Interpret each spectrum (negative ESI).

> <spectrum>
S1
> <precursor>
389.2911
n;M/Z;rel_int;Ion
1;59.0135;100;C2H3O2-
2;92.9275;18;
3;97.9698;7;
4;109.1050;6;
5;115.9374;6;
6;164.1403;7;
ID: Tentative composition C21H41O6-. (p = 0.88). tR 0.5 min. CE 35.

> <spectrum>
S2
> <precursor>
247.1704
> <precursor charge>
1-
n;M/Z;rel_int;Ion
1;76.0092;10;
2;155.1282;11;
3;175.0760;46;C11H11O2- loss of C5H12
4;176.0839;21;C11H12O2-•
5;247.1703;100;precursor
ID: Ion C16H23O2-, likely [M-H]- of C16H24O2; structure open. (p = 0.72). tR 0.5 min. CE 35.
Chance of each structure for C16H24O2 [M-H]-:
2,5-bis(2-methylbutan-2-yl)cyclohexa-2,5-diene-1,4-dione, CCC(C)(C)C1=CC(=O)C(C(C)(C)CC)=CC1=O (0.18)
Cc1cc(C(C)(C)CC(C)(C)C)cc(C=O)c1O (0.07)
other (0.75)

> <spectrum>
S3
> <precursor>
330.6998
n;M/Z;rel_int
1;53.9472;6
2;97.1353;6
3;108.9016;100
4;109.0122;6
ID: Likely inorganic or metal-containing ion. (p = 0.65). tR 0.5 min. CE 35.

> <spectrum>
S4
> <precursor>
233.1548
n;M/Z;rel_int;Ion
1;59.0135;76;C2H3O2-
2;62.9157;11;
3;65.0092;9;
4;137.1190;10;
5;154.9468;30;
6;161.0600;19;C10H9O2- loss of C5H12
7;168.2157;9;
8;172.9578;15;
9;233.1542;100;precursor
ID: Composition C15H21O2-; not identified further. A better scan would help confirm this. (p = 0.98) The spectrum may be mixed. tR 0.6 min. CE 35.

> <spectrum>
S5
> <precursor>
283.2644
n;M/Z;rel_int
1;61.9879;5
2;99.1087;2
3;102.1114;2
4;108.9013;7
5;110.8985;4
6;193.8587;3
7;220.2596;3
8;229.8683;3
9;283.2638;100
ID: Tentative composition C18H35O2-. tR 0.6 min. CE 35.

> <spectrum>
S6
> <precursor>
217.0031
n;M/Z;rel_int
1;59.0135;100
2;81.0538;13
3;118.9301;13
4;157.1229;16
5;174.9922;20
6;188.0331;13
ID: Mass differences fit C2H2O to 174.9922. Tentative formulas, best first: C4H11O6P2- (49% of fragment height). tR 0.5 min. CE 35.

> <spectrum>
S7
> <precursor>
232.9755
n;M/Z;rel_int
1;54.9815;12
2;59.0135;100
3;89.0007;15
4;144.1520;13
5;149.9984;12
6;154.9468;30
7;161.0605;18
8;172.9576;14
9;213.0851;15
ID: Tentative formulas, best first: C7H5O7S- (24% of fragment height). The spectrum may be mixed. tR 0.6 min. CE 35.

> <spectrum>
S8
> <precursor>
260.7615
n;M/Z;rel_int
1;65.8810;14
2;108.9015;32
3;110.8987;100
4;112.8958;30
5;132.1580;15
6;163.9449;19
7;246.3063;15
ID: Likely inorganic or metal-containing ion. A better scan would help confirm this. (p = 0.78). tR 0.5 min. CE 35.

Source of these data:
Source: Vibrio cholerae
MS platform: Thermo Fusion Orbitrap
Method: hilic neg
Material: bacterial cells
Strain: N16961 background
Dataset: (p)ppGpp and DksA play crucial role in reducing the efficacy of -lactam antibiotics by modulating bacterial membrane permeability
